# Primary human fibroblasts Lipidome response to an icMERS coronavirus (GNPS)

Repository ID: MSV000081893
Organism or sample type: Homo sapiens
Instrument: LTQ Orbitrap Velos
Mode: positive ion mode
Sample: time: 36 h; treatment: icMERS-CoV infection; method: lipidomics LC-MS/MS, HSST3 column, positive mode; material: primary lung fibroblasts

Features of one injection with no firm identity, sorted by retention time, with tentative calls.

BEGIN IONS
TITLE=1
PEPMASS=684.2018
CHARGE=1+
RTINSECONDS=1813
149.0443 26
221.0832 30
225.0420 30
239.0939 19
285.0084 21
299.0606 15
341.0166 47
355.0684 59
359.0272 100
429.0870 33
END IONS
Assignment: Reads as siloxane background ion. (p = 0.95)

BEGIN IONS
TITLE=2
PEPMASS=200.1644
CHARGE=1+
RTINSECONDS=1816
98.0962 15 C6H12N+
99.0801 3
116.1066 89 C6H14NO+
139.1225 21
140.1064 11 C8H14NO+
140.1258 15
158.1170 100 C8H16NO2+
158.1519 3
200.1637 35 precursor
END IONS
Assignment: C11H22NO2+; most likely C11H21NO2 as [M+H]+. No structure assigned. (p = 0.74)

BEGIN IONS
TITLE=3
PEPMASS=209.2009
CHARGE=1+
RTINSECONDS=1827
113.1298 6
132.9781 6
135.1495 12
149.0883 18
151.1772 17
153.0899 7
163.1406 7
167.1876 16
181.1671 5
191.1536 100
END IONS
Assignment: The ion is C13H25N2+. A better scan would help confirm this. Some main peaks are unassigned, so the spectrum may be mixed.

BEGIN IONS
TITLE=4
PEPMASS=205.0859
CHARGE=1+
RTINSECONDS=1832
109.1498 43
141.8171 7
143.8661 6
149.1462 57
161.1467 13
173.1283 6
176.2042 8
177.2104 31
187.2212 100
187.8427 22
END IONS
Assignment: The ion is C12H13O3+. A better scan would help confirm this. Some main peaks are unassigned, so the spectrum may be mixed.

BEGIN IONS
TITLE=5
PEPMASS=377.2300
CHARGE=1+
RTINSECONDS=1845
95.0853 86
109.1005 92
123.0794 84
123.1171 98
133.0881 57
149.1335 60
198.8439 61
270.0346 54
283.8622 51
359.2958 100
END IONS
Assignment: Ion formula probably C22H33O5+. This spectrum alone may not be enough to confirm it.

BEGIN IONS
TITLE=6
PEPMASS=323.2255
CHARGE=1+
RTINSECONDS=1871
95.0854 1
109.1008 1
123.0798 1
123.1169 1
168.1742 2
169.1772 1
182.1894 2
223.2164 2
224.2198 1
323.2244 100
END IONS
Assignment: Fragments with one fitting formula: 168.1742 C11H22N+, 123.1169 C9H15+, 109.1008 C8H13+, 95.0854 C7H11+.

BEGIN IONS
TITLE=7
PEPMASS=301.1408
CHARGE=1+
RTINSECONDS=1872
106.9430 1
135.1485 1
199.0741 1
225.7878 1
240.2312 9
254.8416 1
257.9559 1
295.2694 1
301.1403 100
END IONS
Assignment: The ion is C16H22NaO4+. Another ion of the same compound would help confirm this.

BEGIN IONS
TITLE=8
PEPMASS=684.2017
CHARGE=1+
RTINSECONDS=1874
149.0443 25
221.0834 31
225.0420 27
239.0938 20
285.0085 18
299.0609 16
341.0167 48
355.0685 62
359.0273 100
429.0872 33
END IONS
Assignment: Reads as siloxane background ion. (p = 0.95)
